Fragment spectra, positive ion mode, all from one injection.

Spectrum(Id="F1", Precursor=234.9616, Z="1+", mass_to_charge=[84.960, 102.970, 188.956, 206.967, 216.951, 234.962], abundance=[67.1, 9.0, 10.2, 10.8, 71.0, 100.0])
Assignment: Likely inorganic or metal-containing ion. Confidence 0.80. Retention time: 14 s.

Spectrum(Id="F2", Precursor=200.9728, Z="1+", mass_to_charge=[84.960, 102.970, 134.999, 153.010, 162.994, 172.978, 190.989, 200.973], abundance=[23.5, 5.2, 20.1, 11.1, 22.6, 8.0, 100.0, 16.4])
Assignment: Likely calcium adduct ion: CaC8H3NO3+. Confidence 0.93. Retention time: 14 s.

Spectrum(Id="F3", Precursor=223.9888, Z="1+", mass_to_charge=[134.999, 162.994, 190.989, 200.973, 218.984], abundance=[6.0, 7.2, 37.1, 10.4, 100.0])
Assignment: Likely metal adduct ion. Confidence 0.58. Retention time: 14 s.

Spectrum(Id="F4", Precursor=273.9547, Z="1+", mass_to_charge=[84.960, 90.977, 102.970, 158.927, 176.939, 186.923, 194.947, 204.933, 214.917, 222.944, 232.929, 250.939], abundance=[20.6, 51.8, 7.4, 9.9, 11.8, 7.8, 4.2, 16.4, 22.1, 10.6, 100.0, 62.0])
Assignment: Likely inorganic or metal-containing ion. Confidence 0.80. Retention time: 14 s.

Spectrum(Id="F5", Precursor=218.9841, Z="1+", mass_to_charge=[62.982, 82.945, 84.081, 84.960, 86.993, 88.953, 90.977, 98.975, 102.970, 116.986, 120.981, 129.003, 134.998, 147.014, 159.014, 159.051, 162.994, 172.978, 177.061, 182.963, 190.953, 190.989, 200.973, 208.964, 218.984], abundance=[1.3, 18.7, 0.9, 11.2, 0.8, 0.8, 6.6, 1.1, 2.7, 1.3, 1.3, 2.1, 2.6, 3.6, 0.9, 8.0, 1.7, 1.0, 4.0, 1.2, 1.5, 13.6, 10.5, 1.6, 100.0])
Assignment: Likely inorganic or metal-containing ion. Confidence 0.80. Retention time: 15 s.

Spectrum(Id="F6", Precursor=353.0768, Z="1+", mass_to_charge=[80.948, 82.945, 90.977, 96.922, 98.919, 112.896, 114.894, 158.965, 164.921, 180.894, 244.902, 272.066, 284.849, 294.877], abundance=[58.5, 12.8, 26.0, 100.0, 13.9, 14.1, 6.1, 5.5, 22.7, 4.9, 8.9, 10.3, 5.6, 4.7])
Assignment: Likely inorganic or metal-containing ion. Confidence 0.65. Retention time: 15 s.

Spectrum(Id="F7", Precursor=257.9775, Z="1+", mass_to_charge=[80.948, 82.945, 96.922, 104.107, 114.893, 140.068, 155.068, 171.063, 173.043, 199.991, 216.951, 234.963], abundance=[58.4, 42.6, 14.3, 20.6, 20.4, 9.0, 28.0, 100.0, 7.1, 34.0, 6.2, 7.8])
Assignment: Likely inorganic or metal-containing ion. This scan alone may not settle the call. Confidence 0.78. Retention time: 15 s.

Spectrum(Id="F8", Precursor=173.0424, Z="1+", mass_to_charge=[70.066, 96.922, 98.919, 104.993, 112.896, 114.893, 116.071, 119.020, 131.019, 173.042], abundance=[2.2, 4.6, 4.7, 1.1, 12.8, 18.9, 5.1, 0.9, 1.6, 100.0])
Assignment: No confident formula. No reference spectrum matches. Retention time: 16 s.

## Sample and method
Sample origin: Homo sapiens
Instrument: Q Exactive
Study design: Swab samples from skin, nasal cavity, saliva and stool of a single patient with a Staphylococcus aureus device infection were profiled by untargeted metabolomics during bacteriophage therapy added to antibiotics. The design follows the patient over time to see whether metabolite profiles change during therapy.
Run details: method: C18 reverse phase, positive ESI, Q Exactive; extract: ethanol-water (1:1); clinical group: Staphylococcus aureus device infection; treatment: bacteriophage therapy with antibiotics; material: skin swab; time: day 8
Dataset: Bacteriophage
MassIVE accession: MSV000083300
